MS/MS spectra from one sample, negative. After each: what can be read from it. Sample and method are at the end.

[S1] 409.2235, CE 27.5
TALL, 20-100%: [59.0139 [C2H3O2-]]
MEDIUM, 5-20%: [165.0922 [C10H13O2-]]
ID: C22H33O7-; most likely C22H34O7 as [M-H]-. No structure assigned. Confidence 0.85.
Structure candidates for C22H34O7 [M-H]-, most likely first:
- Forskolin, C=CC1(C)CC(=O)C2(O)C(C)(O1)C(OC(C)=O)C(O)C1C(C)(C)CCC(O)C12C 0.41
- not listed 0.59

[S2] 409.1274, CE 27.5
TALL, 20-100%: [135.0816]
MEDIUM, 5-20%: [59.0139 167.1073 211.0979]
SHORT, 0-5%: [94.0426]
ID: Small ions: 135.0816 C9H11O-, 59.0139 C2H3O2-.

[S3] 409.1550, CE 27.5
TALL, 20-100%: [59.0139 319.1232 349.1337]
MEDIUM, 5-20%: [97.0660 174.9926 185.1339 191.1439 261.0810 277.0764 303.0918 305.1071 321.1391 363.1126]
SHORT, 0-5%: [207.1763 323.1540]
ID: Precursor loses C2H4O2 to 349.1337. Small ions: 97.0660 C6H9O-, 59.0139 C2H3O2-. Formula candidates: C17H29O9S- (score 0.24, explains 98%).

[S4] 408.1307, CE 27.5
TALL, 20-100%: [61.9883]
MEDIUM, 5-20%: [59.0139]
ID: Small ions: 59.0139 C2H3O2-. Formula candidates: C19H22NO9- (score 0.68, explains 100%); C20H26NO4S2- (score 0.19, explains 100%).

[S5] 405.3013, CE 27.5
TALL, 20-100%: [167.1078 [C10H15O2-]]
MEDIUM, 5-20%: [59.0138 [C2H3O2-]]
ID: Best ion formula, uncertain: C25H41O4-. Confidence 0.89.

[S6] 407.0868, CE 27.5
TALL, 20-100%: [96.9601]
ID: Reads as inorganic or metal-containing ion. Confidence 0.80.

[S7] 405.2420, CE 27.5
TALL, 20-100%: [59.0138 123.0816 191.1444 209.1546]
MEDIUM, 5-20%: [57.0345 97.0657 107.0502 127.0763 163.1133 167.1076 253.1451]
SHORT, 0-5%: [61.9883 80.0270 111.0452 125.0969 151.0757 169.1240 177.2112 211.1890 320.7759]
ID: Small ions: 163.1133 C11H15O-, 127.0763 C7H11O2-, 123.0816 C8H11O-, 107.0502 C7H7O-, 97.0657 C6H9O-, 59.0138 C2H3O2-, 57.0345 C3H5O-. Formula candidates: C19H37N2O5S- (score 0.29, explains 88%).

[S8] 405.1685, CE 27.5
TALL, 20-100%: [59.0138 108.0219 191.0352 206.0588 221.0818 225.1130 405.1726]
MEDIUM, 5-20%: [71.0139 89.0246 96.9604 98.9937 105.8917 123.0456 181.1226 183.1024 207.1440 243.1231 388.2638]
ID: Small ions: 123.0456 C7H7O2-, 89.0246 C3H5O3-, 71.0139 C3H3O2-, 59.0138 C2H3O2-.

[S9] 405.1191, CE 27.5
TALL, 20-100%: [91.0188 109.0294 [C6H5O2-] 135.0087 153.0193 [C7H5O4-]]
MEDIUM, 5-20%: [59.0138 [C2H3O2-] 243.0661 [C14H11O4-] 297.0617 [C13H13O8-] 405.1189 [precursor]]
SHORT, 0-5%: [65.0397 107.0504 [C7H7O-] 108.0217 137.0242 [C7H5O3-]]
ID: [M-H]- of C20H22O9; a weak lead is O=C(OCc1ccccc1)c1ccc(OC2OC(CO)C(O)C(O)C2O)cc1O or something close to it. Confidence 0.52.
Structure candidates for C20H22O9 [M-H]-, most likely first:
- O=C(OCc1ccccc1)c1c(O)cccc1OC1OC(CO)C(O)C(O)C1O 0.30
- O=C(OCc1ccccc1)c1ccc(OC2OC(CO)C(O)C(O)C2O)cc1O 0.03
- trichocarpin, O=C(OCc1ccccc1)c1cc(O)ccc1OC1OC(CO)C(O)C(O)C1O 0.03
- not listed 0.64

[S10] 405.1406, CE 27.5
TALL, 20-100%: [59.0139 [C2H3O2-] 71.0138 [C3H3O2-] 89.0244 [C3H5O3-] 96.9601 98.9561 177.0194 [C9H5O4-] 191.0562 [C7H11O6-] 192.0427 [C10H8O4-•] 217.0528 345.1196 [C15H21O9- (C2H4O2 lost)]]
MEDIUM, 5-20%: [72.9932 [C2HO3-] 85.0295 [C4H5O2-] 87.0089 [C3H3O3-] 88.9883 [C2HO4-] 93.0348 [C6H5O-] 101.0246 [C4H5O3-] 101.0609 [C5H9O2-] 113.0246 [C5H5O3-] 115.0767 [C6H11O2-] 119.0351 [C4H7O4-] 149.0244 [C8H5O3-] 179.0354 [C9H7O4-] 195.0296 [C9H7O5-] 195.0668 [C10H11O4-] 199.0422 207.0673 [C11H11O4-] 210.0534 225.0767 [C11H13O5-] 343.1206]
SHORT, 0-5%: [99.0814 111.0451 115.0402 137.0245 [C7H5O3-] 165.0195 287.0594 315.0750]
ID: Ion formula C17H25O11-; adduct and structure open. Confidence 1.00.

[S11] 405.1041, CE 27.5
TALL, 20-100%: [59.0139 [C2H3O2-] 88.9882 [C2HO4-] 96.9602]
MEDIUM, 5-20%: [60.9932 [CHO3-] 71.0141 [C3H3O2-] 72.9932 [C2HO3-] 89.0246 [C3H5O3-] 116.0507 183.0662 [C9H11O4-] 203.0831]
SHORT, 0-5%: [101.0247 [C4H5O3-] 153.0194]
ID: C16H21O12-; most likely C16H22O12 as [M-H]-. No structure assigned. Confidence 0.85.

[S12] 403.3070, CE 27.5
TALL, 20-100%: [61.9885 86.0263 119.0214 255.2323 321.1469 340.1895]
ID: Best ion formula, uncertain: C22H43O6-. Some main peaks are unassigned, so the spectrum may be mixed.

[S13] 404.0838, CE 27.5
TALL, 20-100%: [61.9883 133.0296 [C8H5O2-] 161.0246 [C9H5O3-] 341.0884]
MEDIUM, 5-20%: [59.0139 [C2H3O2-] 135.0454 [C8H7O2-] 179.0351 [C9H7O4-]]
SHORT, 0-5%: [89.0244]
ID: Best ion formula, uncertain: C15H18NO12-. Confidence 0.63.

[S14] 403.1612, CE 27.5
TALL, 20-100%: [59.0139 [C2H3O2-] 197.1186 [C11H17O3-] 241.1084 [C12H17O5-]]
MEDIUM, 5-20%: [71.0139 [C3H3O2-] 89.0246 [C3H5O3-] 137.0972 [C9H13O-] 161.0972 [C11H13O-] 179.1080 [C11H15O2-] 181.0873 [C10H13O3-] 403.1605 [precursor]]
SHORT, 0-5%: [57.0346 [C3H5O-] 85.0297 101.0245 [C4H5O3-] 108.0220 113.0248 [C5H5O3-] 119.0867 135.0820 223.0977]
ID: [M-H]- of C18H28O10; a weak lead is CC(=CC=CCC(C)C(O)CC(=O)O)C(=O)OC1OC(CO)C(O)C(O)C1O or something close to it. Confidence 0.51.

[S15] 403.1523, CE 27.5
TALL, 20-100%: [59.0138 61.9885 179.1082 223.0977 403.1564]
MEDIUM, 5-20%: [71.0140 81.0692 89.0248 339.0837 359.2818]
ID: Small ions: 89.0248 C3H5O3-, 71.0140 C3H3O2-, 59.0138 C2H3O2-. Formula candidates: C20H23N2O7- (score 0.15, explains 80%).

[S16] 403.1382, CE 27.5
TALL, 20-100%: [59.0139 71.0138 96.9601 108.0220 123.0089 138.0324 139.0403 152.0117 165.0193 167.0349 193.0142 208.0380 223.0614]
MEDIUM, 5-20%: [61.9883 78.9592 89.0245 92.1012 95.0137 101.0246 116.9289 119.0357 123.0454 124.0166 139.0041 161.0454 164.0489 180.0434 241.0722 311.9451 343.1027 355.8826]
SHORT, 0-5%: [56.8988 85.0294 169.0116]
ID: Small ions: 139.0403 C7H7O3-, 123.0454 C7H7O2-, 101.0246 C4H5O3-, 95.0137 C5H3O2-, 89.0245 C3H5O3-, 71.0138 C3H3O2-, 59.0139 C2H3O2-. Formula candidates: C14H28O11P- (score 0.28, explains 88%).

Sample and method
Study organism: Illicium henryi
Acquired on: Q Exactive
Project: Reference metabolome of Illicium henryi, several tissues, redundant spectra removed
